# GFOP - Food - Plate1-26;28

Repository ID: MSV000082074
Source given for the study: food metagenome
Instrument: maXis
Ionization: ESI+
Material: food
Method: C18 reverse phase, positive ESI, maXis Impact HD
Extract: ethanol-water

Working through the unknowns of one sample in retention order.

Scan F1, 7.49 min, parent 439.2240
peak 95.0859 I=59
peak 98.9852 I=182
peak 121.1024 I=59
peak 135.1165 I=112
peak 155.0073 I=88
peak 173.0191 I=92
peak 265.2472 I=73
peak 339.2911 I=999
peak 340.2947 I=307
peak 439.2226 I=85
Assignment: Fragments with one fitting formula: 121.1024 C9H13+, 95.0859 C7H11+. Formula: undetermined. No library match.

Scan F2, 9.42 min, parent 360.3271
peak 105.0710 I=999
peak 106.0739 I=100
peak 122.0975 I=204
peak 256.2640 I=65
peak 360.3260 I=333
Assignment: Likely C16 0 N-Acyl 2-phenylethylamine, CCCCCCCCCCCCCCCC(=O)NCCc1ccccc1 or a close isomer (C24H41NO, [M+H]+). Class: Fatty Acyls.
Fragment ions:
  105.0710 = C8H9+
  122.0975 = C8H12N+
  256.2640 = C16H34NO+ (loss of C8H8)
  360.3260 = C24H42NO+ precursor
Ranked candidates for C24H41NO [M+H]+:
  C16 0 N-Acyl 2-phenylethylamine, CCCCCCCCCCCCCCCC(=O)NCCc1ccccc1: 80%
  something else: 20%

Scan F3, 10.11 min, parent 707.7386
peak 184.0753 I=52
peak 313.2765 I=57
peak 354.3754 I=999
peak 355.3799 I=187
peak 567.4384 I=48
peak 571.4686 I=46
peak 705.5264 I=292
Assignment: Best ion formula, uncertain: C46H95N2O2+. Another ion of the same compound would help confirm this.
Fragment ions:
  354.3754 = C23H48NO+
